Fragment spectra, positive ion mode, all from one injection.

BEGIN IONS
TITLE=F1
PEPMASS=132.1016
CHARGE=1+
51.0236 10 C4H3+
58.0655 100 C3H8N+
59.0733 11
65.0115 3
77.0370 10
116.0467 2
END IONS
C6H14NO2+; most likely C6H13NO2 as [M+H]+. No structure assigned. Retention time: 42 s.
Possible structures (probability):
  Alanine betaine, CC(C(=O)[O-])[N+](C)(C)C as [M+H]+ (0.29)
  (2-methoxy-2-oxoethyl)-trimethylazanium, COC(=O)C[N+](C)(C)C as [M]+ (0.07)
  Beta-alanine betaine, C[N+](C)(C)CCC(=O)[O-] as [M+H]+ (0.04)
  (3-hydroxy-2-oxopropyl)-trimethylazanium, C[N+](C)(C)CC(=O)CO as [M]+ (0.04)
  not listed (0.56)

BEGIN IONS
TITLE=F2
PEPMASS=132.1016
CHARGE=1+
58.0646 85 C3H8N+
59.0722 50
60.0795 10 C3H10N+
73.0280 31 C3H5O2+
74.0610 3
77.0374 11
78.0410 3
79.0029 3
79.0529 6 C6H7+
90.9058 2
91.9003 3
107.0485 14
107.0749 3
116.0727 3
117.0522 8
118.0671 6
119.0388 4
132.1019 100 C6H14NO2+ precursor
END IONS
C6H14NO2+; most likely C6H13NO2 as [M+H]+. No structure assigned. Retention time: 44 s.
Possible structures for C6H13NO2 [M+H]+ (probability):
  Beta-alanine betaine, C[N+](C)(C)CCC(=O)[O-] (0.55)
  not listed (0.45)

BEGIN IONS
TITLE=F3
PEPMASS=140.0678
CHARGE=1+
52.9987 3 CH2NaO+
55.9331 6
58.0312 2
69.0312 3 C2H6NaO+
74.0975 3
80.9923 6
81.0565 2
82.0620 4 C3H9NNa+
83.9342 1
96.0777 24 C4H11NNa+
97.0814 4
140.0679 100 C5H11NNaO2+ precursor
END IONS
Best ion formula, uncertain: C5H11NNaO2+. Retention time: 46 s.

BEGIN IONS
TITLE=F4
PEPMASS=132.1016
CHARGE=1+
55.0167 6 C3H3O+
58.0654 100 C3H8N+
59.0735 35
60.0819 18 C3H10N+
60.9870 5
65.0378 3
73.0293 25 C3H5O2+
77.0392 11
78.9975 2
79.0528 4
104.0524 5
104.9390 9
107.0482 21
114.9943 5
116.0734 4
117.0705 2
119.0341 6
132.1024 38 C6H14NO2+ precursor
END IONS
C6H14NO2+; most likely C6H13NO2 as [M+H]+. No structure assigned. Retention time: 47 s.
Possible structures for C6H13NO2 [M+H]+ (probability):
  Beta-alanine betaine, C[N+](C)(C)CCC(=O)[O-] (0.55)
  not listed (0.45)

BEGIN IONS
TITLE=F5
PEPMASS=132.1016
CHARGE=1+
55.0202 6
58.0663 100 C3H8N+
59.0735 75
60.0822 54 C3H10N+
73.0296 66 C3H5O2+
74.0318 9
77.0377 14
79.0551 4 C6H7+
89.0624 3
90.0479 7
91.0517 8
92.0294 6
94.0275 6
105.1130 3
107.0470 13
117.0589 5
117.0778 3
132.1010 92 C6H14NO2+ precursor
END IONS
C6H14NO2+; most likely C6H13NO2 as [M+H]+. No structure assigned. Retention time: 49 s.
Possible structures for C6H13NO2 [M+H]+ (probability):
  Beta-alanine betaine, C[N+](C)(C)CCC(=O)[O-] (0.55)
  not listed (0.45)

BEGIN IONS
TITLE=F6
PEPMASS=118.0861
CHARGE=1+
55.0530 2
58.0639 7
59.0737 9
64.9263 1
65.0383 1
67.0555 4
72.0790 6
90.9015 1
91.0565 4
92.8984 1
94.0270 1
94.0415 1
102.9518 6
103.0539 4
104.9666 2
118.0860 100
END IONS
The ion is C5H12NO2+. Retention time: 50 s.

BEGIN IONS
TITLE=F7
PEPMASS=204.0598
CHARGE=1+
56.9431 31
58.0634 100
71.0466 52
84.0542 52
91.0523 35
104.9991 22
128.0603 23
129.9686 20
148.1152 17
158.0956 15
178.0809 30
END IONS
Candidate ion formulas, none certain: C10H10N3S+ (46% of fragment height). By mass alone: 84.0542 C3H6N3+, 58.0634 C3H8N+. Retention time: 53 s.

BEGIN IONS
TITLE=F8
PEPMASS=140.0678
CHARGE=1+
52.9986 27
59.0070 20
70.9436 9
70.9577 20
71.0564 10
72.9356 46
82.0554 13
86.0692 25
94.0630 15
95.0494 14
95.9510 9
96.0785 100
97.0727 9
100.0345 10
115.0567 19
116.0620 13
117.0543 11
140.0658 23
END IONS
Best ion formula, uncertain: C5H11NNaO2+. A better scan would help confirm this. Retention time: 53 s.

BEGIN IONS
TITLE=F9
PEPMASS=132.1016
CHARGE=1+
50.0151 4
51.0235 12 C4H3+
51.9382 4
55.0155 2
58.0649 100 C3H8N+
59.0700 9
60.0796 8 C3H10N+
63.0252 4
64.0289 6
65.0381 2
77.0372 13
78.0337 3
90.9038 2
107.0568 3
END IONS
The ion is C6H14NO2+. A better scan would help confirm this. Retention time: 54 s.
Possible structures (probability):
  Alanine betaine, CC(C(=O)[O-])[N+](C)(C)C as [M+H]+ (0.26)
  (2-methoxy-2-oxoethyl)-trimethylazanium, COC(=O)C[N+](C)(C)C as [M]+ (0.05)
  Beta-alanine betaine, C[N+](C)(C)CCC(=O)[O-] as [M+H]+ (0.04)
  (3-hydroxy-2-oxopropyl)-trimethylazanium, C[N+](C)(C)CC(=O)CO as [M]+ (0.03)
  not listed (0.62)

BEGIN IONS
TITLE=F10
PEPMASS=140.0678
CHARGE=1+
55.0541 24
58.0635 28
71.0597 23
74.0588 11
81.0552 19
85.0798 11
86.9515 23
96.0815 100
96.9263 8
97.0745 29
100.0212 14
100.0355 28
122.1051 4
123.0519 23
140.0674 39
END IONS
Best ion formula, uncertain: C5H11NNaO2+. A better scan would help confirm this. Retention time: 57 s.

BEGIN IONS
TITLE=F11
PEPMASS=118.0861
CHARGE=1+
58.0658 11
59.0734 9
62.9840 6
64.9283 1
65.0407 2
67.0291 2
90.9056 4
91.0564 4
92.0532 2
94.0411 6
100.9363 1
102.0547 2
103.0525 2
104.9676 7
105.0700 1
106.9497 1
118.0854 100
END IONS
The ion is C5H12NO2+. Retention time: 57 s.

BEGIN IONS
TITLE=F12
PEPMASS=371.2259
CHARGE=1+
61.0520 17
83.0458 12
89.0596 100 C4H9O2+ from *CCOCCO
90.0642 8
111.0932 15
118.0852 26
131.0318 12 C5H7O4+
133.0907 11
136.0748 12
149.1103 6
175.9646 4
195.1134 14
213.1266 6
228.1004 5
END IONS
[M+H]+ of C16H34O9, probably Octaethylene glycol, OCCOCCOCCOCCOCCOCCOCCOCCO. Class: Organooxygen compounds. A better scan would help confirm this. Retention time: 59 s.
Possible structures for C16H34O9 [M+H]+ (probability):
  Octaethylene glycol, OCCOCCOCCOCCOCCOCCOCCOCCO (0.83)
  not listed (0.17)

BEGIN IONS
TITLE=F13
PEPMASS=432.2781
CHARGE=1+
87.0417 7
89.0619 26
91.0636 4
133.0842 33 C6H13O3+ from *CCOCCOCCO
177.1110 5 C8H17O4+ from *CCOCCOCCOCCO
221.1312 19 C17H17+
283.1707 5
327.1981 8 C14H31O8+ from *OCCOCCOCCOCCOCCOCCOCCO
353.2117 21
415.2559 100 C18H39O10+
416.2645 29
417.2537 14
432.2781 94 C18H42NO10+ precursor
END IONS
[M+NH4]+ of C18H38O10, probably Nonaethylene glycol, OCCOCCOCCOCCOCCOCCOCCOCCOCCO. Retention time: 62 s.
Possible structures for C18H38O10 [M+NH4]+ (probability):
  Nonaethylene glycol, OCCOCCOCCOCCOCCOCCOCCOCCOCCO (0.84)
  not listed (0.16)

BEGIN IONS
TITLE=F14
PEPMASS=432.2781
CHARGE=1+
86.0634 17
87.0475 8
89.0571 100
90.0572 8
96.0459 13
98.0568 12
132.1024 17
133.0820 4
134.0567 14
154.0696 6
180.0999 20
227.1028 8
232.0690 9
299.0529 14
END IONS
Best ion formula, uncertain: C18H42NO10+. Much of the strong signal is not assigned to this ion. Retention time: 62 s.

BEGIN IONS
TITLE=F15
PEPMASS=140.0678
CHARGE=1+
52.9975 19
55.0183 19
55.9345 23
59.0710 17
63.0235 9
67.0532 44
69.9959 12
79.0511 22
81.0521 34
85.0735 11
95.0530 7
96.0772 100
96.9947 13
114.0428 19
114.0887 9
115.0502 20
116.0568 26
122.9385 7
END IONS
Best ion formula, uncertain: C5H11NNaO2+. A better scan would help confirm this. Retention time: 64 s.

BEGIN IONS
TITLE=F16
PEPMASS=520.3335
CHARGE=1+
87.0452 9 C4H7O2+
89.0602 100 C4H9O2+
95.0083 4
133.0852 30 C6H13O3+
137.0405 3
177.1035 5
197.0940 7 C14H13O+
210.0476 6
218.0704 7
240.1290 3
266.1248 3
270.0368 9
271.0730 4
275.0795 3
291.9950 2
300.0321 4
304.0948 4
464.2206 2
END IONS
[M+NH4]+ of C22H46O12; best candidate, uncertain: undecaethylene glycol, OCCOCCOCCOCCOCCOCCOCCOCCOCCOCCOCCO. Class: Organooxygen compounds. Retention time: 65 s.
Possible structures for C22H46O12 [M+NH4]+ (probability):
  undecaethylene glycol, OCCOCCOCCOCCOCCOCCOCCOCCOCCOCCOCCO (0.54)
  not listed (0.46)

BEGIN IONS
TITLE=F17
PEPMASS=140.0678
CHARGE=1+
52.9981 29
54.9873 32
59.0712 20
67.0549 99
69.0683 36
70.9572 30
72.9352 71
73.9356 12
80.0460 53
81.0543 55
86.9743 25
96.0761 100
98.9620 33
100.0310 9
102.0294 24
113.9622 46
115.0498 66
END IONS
Best ion formula, uncertain: C5H11NNaO2+. A better scan would help confirm this. Retention time: 65 s.

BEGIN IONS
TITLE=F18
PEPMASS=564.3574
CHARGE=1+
87.0477 2
89.0597 7 C4H9O2+ from *CCOCCO
133.0839 3 C6H13O3+ from *CCOCCOCCO
140.0658 3
177.1123 14 C8H17O4+ from *CCOCCOCCOCCO
265.1621 2 C12H25O6+ from *CCOCCOCCOCCOCCOCCO
286.0655 2
309.1929 2
372.2291 1
397.2458 3
398.2455 3
460.2838 2
503.2954 3
547.3299 29 C24H51O13+
548.3359 18
548.9127 1
551.1509 1
564.3586 100 C24H54NO13+ precursor
END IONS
[M+NH4]+ of C24H50O13, probably dodecaethylene glycol, OCCOCCOCCOCCOCCOCCOCCOCCOCCOCCOCCOCCO. Class: Organooxygen compounds. Retention time: 67 s.
Possible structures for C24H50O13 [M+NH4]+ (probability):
  dodecaethylene glycol, OCCOCCOCCOCCOCCOCCOCCOCCOCCOCCOCCOCCO (0.79)
  not listed (0.21)

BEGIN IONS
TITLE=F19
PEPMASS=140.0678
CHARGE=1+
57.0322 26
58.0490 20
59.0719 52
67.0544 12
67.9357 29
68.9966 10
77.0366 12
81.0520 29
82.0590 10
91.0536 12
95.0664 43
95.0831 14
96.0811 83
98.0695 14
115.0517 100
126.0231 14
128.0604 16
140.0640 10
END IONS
Best ion formula, uncertain: C5H11NNaO2+. A better scan would help confirm this. Much of the strong signal is not assigned to this ion. Retention time: 68 s.

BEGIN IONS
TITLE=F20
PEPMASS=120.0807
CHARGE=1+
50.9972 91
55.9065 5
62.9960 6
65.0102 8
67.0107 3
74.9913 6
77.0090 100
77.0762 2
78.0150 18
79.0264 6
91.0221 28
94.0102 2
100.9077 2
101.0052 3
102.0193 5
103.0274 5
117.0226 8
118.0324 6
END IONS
Best ion formula, uncertain: C8H10N+. A better scan would help confirm this. Much of the strong signal is not assigned to this ion. Retention time: 73 s.

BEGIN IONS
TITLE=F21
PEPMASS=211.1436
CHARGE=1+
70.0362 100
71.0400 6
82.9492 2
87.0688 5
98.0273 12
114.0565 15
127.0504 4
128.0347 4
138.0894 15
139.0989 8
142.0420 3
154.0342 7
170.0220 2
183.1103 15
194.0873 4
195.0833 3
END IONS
Best ion formula, uncertain: C11H19N2O2+. Much of the strong signal is not assigned to this ion. Retention time: 73 s.

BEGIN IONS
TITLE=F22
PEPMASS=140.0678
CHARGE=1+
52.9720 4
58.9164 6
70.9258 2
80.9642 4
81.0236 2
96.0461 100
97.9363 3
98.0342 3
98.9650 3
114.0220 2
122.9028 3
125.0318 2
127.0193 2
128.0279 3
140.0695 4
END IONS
The ion is C5H11NNaO2+. This ion alone may not settle the call. Retention time: 73 s.

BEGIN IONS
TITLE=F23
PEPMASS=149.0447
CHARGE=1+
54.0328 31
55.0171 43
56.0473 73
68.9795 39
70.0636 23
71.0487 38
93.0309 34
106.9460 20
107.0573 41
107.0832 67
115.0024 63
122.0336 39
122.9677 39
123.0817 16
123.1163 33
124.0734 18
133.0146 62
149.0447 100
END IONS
Precursor loses HCN to 122.0336. By mass alone: 70.0636 C4H8N+, 55.0171 C3H3O+, 54.0328 C3H4N+. Possible markers: 70.0636 (proline immonium). Retention time: 78 s.

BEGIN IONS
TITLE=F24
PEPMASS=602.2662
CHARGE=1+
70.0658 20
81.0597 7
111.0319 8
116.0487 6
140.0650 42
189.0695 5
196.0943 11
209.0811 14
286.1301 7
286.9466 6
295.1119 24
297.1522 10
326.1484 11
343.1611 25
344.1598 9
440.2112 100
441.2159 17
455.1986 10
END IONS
Precursor loses C6H10O5 to 440.2112. By mass alone: 70.0658 C4H8N+. Possible markers: 70.0658 (proline immonium). Retention time: 80 s.

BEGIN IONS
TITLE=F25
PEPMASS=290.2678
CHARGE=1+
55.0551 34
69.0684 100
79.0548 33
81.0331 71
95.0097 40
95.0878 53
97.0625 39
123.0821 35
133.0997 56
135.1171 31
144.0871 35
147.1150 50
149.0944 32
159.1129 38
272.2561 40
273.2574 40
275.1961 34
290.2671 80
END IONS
Candidate ion formulas, none certain: C16H36NO3+ (53% of fragment height). Top candidate: [M+H]+ of C16H35NO3. If C16H36NO3+: assigned ions: 272.2561 C16H34NO2+, 147.1150 C11H15+, 135.1171 C10H15+, 133.0997 C10H13+, 81.0331 C5H5O+, 79.0548 C6H7+, 69.0684 C5H9+, 55.0551 C4H7+. Precursor loses H2O to 272.2561. Retention time: 82 s.

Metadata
Organism or sample type: Antarctic bacteria
Acquired on: Agilent QTOF
Preparation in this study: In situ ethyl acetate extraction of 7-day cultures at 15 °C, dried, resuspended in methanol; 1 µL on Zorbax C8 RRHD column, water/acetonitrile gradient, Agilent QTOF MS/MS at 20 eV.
Sample: medium: SCA; treatment: sodium nitroprusside (SNP)
Project: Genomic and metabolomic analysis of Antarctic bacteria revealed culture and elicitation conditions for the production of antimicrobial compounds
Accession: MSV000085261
